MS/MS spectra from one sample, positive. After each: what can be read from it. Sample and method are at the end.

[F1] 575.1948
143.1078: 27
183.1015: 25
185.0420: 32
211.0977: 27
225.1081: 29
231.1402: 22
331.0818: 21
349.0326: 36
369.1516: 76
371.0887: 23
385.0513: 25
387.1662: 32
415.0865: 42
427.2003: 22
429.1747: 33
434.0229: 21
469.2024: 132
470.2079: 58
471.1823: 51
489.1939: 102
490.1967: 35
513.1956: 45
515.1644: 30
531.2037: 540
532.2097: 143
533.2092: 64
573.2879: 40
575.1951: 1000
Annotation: Likely formula C23H36O15 ([M+Na]+, ion C23H36NaO15+). RT = 269 s

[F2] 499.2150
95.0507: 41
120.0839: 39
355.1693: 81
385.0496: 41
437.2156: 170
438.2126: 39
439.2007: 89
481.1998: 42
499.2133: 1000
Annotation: Best ion formula, uncertain: C22H36NaO11+. This ion alone may not settle the call. RT = 269 s

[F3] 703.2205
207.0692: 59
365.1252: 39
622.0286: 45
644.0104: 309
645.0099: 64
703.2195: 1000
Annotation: Best ion formula, uncertain: C32H40NaO16+. RT = 281 s

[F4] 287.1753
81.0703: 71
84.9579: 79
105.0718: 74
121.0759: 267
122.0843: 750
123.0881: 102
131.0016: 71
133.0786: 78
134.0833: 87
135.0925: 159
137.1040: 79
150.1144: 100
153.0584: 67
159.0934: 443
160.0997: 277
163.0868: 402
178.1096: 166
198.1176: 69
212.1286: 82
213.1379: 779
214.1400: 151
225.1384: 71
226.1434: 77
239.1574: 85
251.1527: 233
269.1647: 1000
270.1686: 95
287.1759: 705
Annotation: Precursor loses H2O to 269.1647. Low-mass fragments fit 135.0925 C8H11N2+, 121.0759 C7H9N2+, 81.0703 C6H9+. RT = 285 s

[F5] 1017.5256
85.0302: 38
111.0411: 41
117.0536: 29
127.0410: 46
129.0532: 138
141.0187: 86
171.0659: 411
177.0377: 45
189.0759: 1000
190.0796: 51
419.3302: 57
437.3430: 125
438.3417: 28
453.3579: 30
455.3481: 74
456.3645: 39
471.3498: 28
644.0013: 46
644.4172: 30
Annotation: Likely formula C50H80O21 ([M+H]+, ion C50H81O21+). Confidence 0.84. RT = 285 s.
Fragment ions: 437.3430 C30H45O2+; 419.3302 C30H43O+; 189.0759 C8H13O5+; 171.0659 C8H11O4+; 141.0187 C6H5O4+

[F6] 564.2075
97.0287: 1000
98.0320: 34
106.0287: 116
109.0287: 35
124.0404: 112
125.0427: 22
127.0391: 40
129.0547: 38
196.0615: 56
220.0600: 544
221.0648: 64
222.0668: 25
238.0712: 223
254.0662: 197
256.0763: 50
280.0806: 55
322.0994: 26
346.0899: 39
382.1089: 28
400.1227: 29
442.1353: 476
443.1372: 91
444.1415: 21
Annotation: Best ion formula, uncertain: C27H34NO12+. Confidence 0.62. RT = 292 s.
Fragment ions: 442.1353 C19H24NO11+; 256.0763 C18H10NO+; 254.0662 C11H12NO6+; 238.0712 C11H12NO5+; 220.0600 C11H10NO4+; 196.0615 C9H10NO4+; 127.0391 C6H7O3+; 124.0404 C6H6NO2+; 106.0287 C6H4NO+; 97.0287 C5H5O2+

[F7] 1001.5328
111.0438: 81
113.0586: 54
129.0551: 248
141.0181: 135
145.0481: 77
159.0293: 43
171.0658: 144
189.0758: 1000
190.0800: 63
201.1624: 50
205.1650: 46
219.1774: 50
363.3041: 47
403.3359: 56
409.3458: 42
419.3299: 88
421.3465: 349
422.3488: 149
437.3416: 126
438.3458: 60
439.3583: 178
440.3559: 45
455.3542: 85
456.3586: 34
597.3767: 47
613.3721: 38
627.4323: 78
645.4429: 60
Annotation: Likely formula C50H80O20 ([M+H]+, ion C50H81O20+). Confidence 0.73. RT = 314 s.
Fragment ions: 645.4429 C31H65O13+; 627.4323 C31H63O12+; 455.3542 C30H47O3+; 439.3583 C30H47O2+; 437.3416 C30H45O2+; 421.3465 C30H45O+; 409.3458 C29H45O+; 403.3359 C30H43+; 363.3041 C27H39+; 189.0758 C8H13O5+; 171.0658 C8H11O4+; 159.0293 C6H7O5+; 141.0181 C6H5O4+; 129.0551 C6H9O3+; 111.0438 C6H7O2+

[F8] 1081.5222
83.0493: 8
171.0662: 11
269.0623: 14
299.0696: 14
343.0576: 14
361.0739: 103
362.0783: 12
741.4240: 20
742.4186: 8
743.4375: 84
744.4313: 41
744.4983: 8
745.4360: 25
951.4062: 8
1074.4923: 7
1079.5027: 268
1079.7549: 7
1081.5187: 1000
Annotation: Likely formula C52H82O22 ([M+Na]+, ion C52H82NaO22+). RT = 320 s

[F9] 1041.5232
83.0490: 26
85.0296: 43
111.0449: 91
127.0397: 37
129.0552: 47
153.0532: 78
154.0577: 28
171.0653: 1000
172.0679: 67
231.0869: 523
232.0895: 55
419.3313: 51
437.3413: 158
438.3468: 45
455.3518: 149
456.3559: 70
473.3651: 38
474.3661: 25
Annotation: Best ion formula, uncertain: C52H81O21+. Confidence 0.77. RT = 325 s.
Fragment ions: 455.3518 C30H47O3+; 437.3413 C30H45O2+; 419.3313 C30H43O+; 231.0869 C10H15O6+; 171.0653 C8H11O4+; 129.0552 C6H9O3+; 111.0449 C6H7O2+

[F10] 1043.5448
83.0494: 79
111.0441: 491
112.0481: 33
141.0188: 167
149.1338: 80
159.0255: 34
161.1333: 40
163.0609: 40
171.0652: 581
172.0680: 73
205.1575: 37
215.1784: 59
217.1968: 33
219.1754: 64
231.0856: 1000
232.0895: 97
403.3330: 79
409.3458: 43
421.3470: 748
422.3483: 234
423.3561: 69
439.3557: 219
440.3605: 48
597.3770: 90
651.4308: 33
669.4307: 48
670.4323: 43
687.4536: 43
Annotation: Likely formula C52H82O21 ([M+H]+, ion C52H83O21+). Likely class: Prenol lipids. Confidence 0.96. RT = 356 s.
Fragment ions: 687.4536 C33H67O14+; 421.3470 C30H45O+; 219.1754 C15H23O+; 171.0652 C8H11O4+; 141.0188 C6H5O4+; 111.0441 C6H7O2+; 83.0494 C5H7O+

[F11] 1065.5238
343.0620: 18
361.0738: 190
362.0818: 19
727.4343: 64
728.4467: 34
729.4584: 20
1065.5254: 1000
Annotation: Likely formula C52H82O21 ([M+Na]+, ion C52H82NaO21+). Confidence 0.70. RT = 356 s.
Fragment ions: 1065.5254 C52H82NaO21+ precursor; 728.4467 C40H65NaO10+•; 361.0738 C12H18NaO11+

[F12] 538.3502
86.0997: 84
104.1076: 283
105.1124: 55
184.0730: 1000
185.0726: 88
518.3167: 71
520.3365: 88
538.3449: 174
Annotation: Likely the lipid LPC 18:1;O (C26H52NO8P, [M+H]+). Confidence 0.89. RT = 358 s.
Fragment ions: 538.3449 C26H53NO8P+ precursor; 184.0730 C5H15NO4P+; 104.1076 C5H14NO+

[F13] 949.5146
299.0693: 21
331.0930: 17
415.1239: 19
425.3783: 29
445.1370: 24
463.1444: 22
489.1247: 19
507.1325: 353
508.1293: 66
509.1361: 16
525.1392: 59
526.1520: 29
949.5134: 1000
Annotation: Tentatively CC1OC(OC2C(OC3C(OC4CCC5(C)C(CCC6(C)C5CC=C5C7CC(C)(C)CC(O)C7(C)CCC56C)C4(C)C)OC(C(=O)O)C(O)C3O)OC(CO)C(O)C2O)C(O)C(O)C1O or a related isomer (C48H78O17, [M+Na]+). Confidence 0.68. RT = 359 s.
Fragment ions: 949.5134 C48H78NaO17+ precursor; 507.1325 C18H28NaO15+; 425.3783 C30H49O+; 415.1239 C18H23O11+

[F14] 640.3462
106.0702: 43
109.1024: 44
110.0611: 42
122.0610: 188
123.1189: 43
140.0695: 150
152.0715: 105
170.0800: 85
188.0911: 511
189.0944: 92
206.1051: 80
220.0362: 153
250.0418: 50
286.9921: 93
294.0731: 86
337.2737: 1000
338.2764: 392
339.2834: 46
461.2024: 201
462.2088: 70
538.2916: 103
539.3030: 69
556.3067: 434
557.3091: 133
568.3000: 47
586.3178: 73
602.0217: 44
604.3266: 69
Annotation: Likely formula C29H54NO12P ([M+H]+, ion C29H55NO12P+). RT = 400 s

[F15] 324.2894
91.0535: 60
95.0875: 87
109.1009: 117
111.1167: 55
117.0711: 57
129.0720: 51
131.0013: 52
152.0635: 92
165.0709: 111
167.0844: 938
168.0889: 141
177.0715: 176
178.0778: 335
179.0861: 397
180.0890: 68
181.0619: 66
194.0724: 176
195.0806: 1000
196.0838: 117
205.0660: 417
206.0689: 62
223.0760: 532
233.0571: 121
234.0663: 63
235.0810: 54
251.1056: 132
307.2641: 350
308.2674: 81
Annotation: Likely formula C20H34O2 ([M+NH4]+, ion C20H38NO2+). Much of the strong signal is not assigned to this ion. RT = 431 s

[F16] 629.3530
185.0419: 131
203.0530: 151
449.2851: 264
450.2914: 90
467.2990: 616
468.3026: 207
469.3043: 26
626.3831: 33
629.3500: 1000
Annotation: Tentatively CCCCCCCCC=CCCCCCCCC(=O)OCC1OC(OC2(CO)OC(CO)C(O)C2O)C(O)C(O)C1O or a related isomer (C30H54O12, [M+Na]+). Confidence 0.52. RT = 440 s.
Fragment ions: 629.3500 C30H54NaO12+ precursor; 467.2990 C24H44NaO7+; 203.0530 C6H12NaO6+; 185.0419 C6H10NaO5+
Chance of each structure for C30H54O12 [M+Na]+: CCCCCCCCC=CCCCCCCCC(=O)OCC1OC(CO)(OC2OC(CO)C(O)C(O)C2O)C(O)C1O (12%); CCCCCCCCC=CCCCCCCCC(=O)OCC1OC(OC2OC(CO)C(O)C(O)C2O)C(O)C(O)C1O (6%); CCCCCCCCC=CCCCCCCCC(=O)OC1C(O)C(CO)OC1(CO)OC1OC(CO)C(O)C(O)C1O (6%); CCCCCCCCC=CCCCCCCCC(=O)OCC1OC(OC2(CO)OC(CO)C(O)C2O)C(O)C(O)C1O (6%); CCCCCCCCC=CCCCCCCCC(=O)OCC1(OC2OC(CO)C(O)C(O)C2O)OC(CO)C(O)C1O (4%); none of these (66%)

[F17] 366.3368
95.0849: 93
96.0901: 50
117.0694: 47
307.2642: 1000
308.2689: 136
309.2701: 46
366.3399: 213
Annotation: Likely formula C23H44NO2 ([M]+, ion C23H44NO2+). Confidence 0.90. RT = 456 s.
Fragment ions: 366.3399 C23H44NO2+ precursor; 307.2642 C20H35O2+; 117.0694 C9H9+; 95.0849 C7H11+

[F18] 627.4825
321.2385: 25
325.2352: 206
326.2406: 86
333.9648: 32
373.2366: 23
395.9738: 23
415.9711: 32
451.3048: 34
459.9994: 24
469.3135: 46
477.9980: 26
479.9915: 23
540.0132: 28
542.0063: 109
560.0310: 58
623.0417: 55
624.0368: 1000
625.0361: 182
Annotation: Best ion formula, uncertain: C34H68NaO8+. Much of the strong signal is not assigned to this ion. RT = 469 s

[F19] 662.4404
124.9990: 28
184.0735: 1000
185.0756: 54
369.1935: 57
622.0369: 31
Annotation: Likely the lipid PS O-28:2 (C34H64NO9P, [M+H]+). Confidence 0.74. RT = 480 s.
Fragment ions: 184.0735 C5H15NO4P+

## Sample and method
Source given for the study: food metagenome
MS platform: maXis
Preparation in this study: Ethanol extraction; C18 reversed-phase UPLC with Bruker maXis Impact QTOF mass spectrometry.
Run details: extract: ethanol; method: C18 RP-UPLC, Bruker maXis Impact QTOF; material: food
Study: ONR - Human Diet - QTOF
Tags: food
